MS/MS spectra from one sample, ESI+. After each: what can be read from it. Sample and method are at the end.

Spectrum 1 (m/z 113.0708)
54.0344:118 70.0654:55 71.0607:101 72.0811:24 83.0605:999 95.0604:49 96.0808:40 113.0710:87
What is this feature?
Assigned ions: 83.0605 C4H7N2+, 54.0344 C3H4N+. Likely formula C5H8N2O ([M+H]+, ion C5H9N2O+). RT 6.4 min.

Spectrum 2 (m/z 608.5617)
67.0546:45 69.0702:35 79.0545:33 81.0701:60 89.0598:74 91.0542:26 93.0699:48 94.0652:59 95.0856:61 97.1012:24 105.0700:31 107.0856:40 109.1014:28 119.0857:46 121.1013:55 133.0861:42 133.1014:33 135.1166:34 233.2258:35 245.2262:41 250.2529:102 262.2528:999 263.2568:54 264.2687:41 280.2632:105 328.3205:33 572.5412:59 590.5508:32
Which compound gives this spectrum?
Main product ions: 280.2632 C18H34NO+, 262.2528 C18H32N+, 250.2529 C17H32N+, 95.0856 C7H11+. Tentatively the lipid Cer 38:2;O3 (C38H73NO4, [M+H]+). RT 6.6 min.

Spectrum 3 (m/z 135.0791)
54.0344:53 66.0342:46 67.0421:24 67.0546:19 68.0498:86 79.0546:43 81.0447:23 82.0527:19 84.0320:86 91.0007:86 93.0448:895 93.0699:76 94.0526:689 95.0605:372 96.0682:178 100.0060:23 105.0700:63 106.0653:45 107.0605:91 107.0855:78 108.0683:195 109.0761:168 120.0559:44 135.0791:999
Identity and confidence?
Precursor loses HCN to 108.0683. Low-mass fragments fit 107.0855 C8H11+, 107.0605 C6H7N2+, 105.0700 C8H9+, 95.0605 C5H7N2+, 93.0699 C7H9+, 93.0448 C5H5N2+, 68.0498 C4H6N+, 66.0342 C4H4N+. RT 6.6 min.

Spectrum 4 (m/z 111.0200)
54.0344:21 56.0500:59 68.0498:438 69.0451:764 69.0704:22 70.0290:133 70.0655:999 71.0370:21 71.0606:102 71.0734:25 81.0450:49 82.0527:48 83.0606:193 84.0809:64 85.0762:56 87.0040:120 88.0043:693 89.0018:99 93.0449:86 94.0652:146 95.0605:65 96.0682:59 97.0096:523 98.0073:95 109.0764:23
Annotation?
Unknown. RT 6.4 min.

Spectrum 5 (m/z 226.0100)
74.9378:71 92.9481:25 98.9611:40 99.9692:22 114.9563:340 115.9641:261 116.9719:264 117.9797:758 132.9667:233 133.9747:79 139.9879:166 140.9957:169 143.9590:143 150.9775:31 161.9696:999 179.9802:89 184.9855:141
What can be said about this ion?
Reads as inorganic or metal-containing ion. RT 6.4 min.

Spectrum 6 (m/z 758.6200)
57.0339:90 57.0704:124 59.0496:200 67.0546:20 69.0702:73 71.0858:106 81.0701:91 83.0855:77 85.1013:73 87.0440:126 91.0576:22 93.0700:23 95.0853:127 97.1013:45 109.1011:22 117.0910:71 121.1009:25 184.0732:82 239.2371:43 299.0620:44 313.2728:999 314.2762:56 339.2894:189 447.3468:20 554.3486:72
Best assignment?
Candidate ion formulas, none certain: C47H85NO4P+ (score 0.11, explains 92%). Low-mass fragments fit 95.0853 C7H11+, 87.0440 C4H7O2+, 83.0855 C6H11+, 81.0701 C6H9+, 71.0858 C5H11+, 59.0496 C3H7O+, 57.0704 C4H9+, 57.0339 C3H5O+. RT 6.7 min.

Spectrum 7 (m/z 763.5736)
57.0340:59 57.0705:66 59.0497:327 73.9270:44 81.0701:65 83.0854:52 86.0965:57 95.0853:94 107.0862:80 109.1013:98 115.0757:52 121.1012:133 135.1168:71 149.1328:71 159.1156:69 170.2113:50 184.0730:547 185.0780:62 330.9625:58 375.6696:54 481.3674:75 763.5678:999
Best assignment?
Low-mass fragments fit 149.1328 C11H17+, 135.1168 C10H15+, 109.1013 C8H13+, 107.0862 C8H11+, 95.0853 C7H11+, 81.0701 C6H9+, 59.0497 C3H7O+, 57.0705 C4H9+. RT 6.6 min.

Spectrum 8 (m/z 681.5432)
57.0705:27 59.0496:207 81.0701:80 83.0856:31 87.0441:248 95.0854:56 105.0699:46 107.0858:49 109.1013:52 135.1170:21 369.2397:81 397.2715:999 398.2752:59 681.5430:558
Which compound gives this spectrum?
Likely formula C42H74O5 ([M+Na]+, ion C42H74NaO5+). Class: Steroids and steroid derivatives. Another ion of the same compound would help confirm this. RT 6.6 min.

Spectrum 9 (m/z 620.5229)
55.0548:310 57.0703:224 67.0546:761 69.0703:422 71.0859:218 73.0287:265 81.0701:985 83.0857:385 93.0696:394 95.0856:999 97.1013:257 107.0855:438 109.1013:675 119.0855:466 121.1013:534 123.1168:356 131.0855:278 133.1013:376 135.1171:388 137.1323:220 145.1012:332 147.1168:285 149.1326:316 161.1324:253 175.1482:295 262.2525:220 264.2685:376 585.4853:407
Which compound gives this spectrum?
Tentative composition C36H71NNaO5+. Another ion of the same compound would help confirm this. RT 6.5 min.

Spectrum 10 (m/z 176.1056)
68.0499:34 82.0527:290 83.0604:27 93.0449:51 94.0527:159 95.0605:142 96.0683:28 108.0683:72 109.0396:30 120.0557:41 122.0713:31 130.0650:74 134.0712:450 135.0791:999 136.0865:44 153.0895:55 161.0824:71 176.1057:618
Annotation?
Low-mass fragments fit 130.0650 C9H8N+. RT 6.4 min.

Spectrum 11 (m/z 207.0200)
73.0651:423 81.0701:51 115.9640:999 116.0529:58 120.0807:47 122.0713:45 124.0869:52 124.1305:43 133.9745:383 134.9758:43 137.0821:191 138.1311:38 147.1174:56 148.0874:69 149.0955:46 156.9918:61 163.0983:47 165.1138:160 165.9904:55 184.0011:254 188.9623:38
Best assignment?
No confident match or formula. RT 6.5 min.

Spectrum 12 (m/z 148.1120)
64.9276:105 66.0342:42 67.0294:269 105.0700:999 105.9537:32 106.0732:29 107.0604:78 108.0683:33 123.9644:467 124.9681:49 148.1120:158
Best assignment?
The ion is C10H14N+. This scan alone may not settle the call. RT 6.6 min.

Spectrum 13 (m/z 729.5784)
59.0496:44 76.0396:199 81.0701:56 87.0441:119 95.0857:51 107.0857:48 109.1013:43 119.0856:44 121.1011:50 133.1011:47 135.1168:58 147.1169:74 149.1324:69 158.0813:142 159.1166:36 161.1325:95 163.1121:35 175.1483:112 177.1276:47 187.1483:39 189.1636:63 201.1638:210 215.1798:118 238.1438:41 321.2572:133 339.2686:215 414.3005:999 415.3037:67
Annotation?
Assigned ions: 414.3005 C26H40NO3+, 339.2686 C24H35O+, 321.2572 C24H33+, 201.1638 C15H21+, 158.0813 C7H12NO3+, 76.0396 C2H6NO2+. Likely formula C44H73NO6 ([M+NH4]+, ion C44H77N2O6+). Class: Steroids and steroid derivatives. RT 6.3 min.
Structure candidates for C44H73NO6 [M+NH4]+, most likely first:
  CCCCCC=CCC=CCCCCCCCC(=O)OC1CCC2(C)C(CCC3C2CC(O)C2(C)C(C(C)CCC(=O)NCC(=O)O)CCC32)C1, p=0.21
  CCCCCC=CCC=CCCCCCCCC(=O)OC1CCC2(C)C(C1)CC(O)C1C2CCC2(C)C(C(C)CCC(=O)NCC(=O)O)CCC12 (in silico), p=0.06
  none of these, p=0.73

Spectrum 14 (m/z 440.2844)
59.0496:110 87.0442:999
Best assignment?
Candidate ion formulas, none certain: C20H42NO9+ (score 0.65, explains 83%). Top candidate: [M+NH4]+ of C20H38O9. If C20H42NO9+: fragments: 87.0442 C4H7O2+, 59.0496 C3H7O+. RT 6.5 min.

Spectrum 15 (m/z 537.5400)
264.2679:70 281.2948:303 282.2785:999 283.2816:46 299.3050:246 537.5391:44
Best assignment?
Main product ions: 299.3050 C18H39N2O+, 282.2785 C18H36NO+, 281.2948 C18H37N2+, 264.2679 C18H34N+. Likely N-[2-(hexadecanoylamino)ethyl]hexadecanamide, CCCCCCCCCCCCCCCC(=O)NCCNC(=O)CCCCCCCCCCCCCCC or a close isomer (C34H68N2O2, [M+H]+). Class: Fatty Acyls. RT 6.5 min.
Structure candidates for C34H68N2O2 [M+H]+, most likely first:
  N-[2-(hexadecanoylamino)ethyl]hexadecanamide, CCCCCCCCCCCCCCCC(=O)NCCNC(=O)CCCCCCCCCCCCCCC, p=0.72
  none of these, p=0.28

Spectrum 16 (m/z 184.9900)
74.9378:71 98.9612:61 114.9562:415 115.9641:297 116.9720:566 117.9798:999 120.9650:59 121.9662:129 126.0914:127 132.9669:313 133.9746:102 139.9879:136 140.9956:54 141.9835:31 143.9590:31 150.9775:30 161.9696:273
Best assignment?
Reads as inorganic or metal-containing ion. RT 6.3 min.

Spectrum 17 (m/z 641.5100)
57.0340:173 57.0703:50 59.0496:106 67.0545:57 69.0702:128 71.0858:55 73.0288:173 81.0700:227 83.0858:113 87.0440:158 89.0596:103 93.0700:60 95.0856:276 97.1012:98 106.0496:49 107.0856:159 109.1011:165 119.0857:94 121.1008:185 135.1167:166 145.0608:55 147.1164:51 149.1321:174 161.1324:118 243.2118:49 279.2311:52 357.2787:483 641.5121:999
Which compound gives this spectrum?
Likely formula C36H68N2O7 ([M+H]+, ion C36H69N2O7+). This scan alone may not settle the call. RT 6.6 min.

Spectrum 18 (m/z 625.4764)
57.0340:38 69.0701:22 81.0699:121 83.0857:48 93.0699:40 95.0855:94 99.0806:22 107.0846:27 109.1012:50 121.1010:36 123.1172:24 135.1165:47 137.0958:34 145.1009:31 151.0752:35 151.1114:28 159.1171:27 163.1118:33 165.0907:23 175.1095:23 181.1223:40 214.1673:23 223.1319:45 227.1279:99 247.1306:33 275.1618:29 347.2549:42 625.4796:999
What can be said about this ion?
Candidate ion formulas, none certain: C35H65N2O7+ (score 0.11, explains 100%). Low-mass fragments fit 145.1009 C11H13+, 135.1165 C10H15+, 109.1012 C8H13+, 95.0855 C7H11+, 93.0699 C7H9+, 83.0857 C6H11+, 81.0699 C6H9+, 57.0340 C3H5O+. RT 6.6 min.

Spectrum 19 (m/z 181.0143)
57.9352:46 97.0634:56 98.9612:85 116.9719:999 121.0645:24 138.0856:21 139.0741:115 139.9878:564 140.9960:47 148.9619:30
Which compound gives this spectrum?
Reads as inorganic or metal-containing ion. RT 6.5 min.

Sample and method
Sample origin: Homo sapiens
Instrument: Q Exactive
Sample: method: C18 positive ESI, Q Exactive; material: feces; extract: ethanol-water (9:1); clinical group: healthy
Study: Amerindians UrbanizationGradient
Accession: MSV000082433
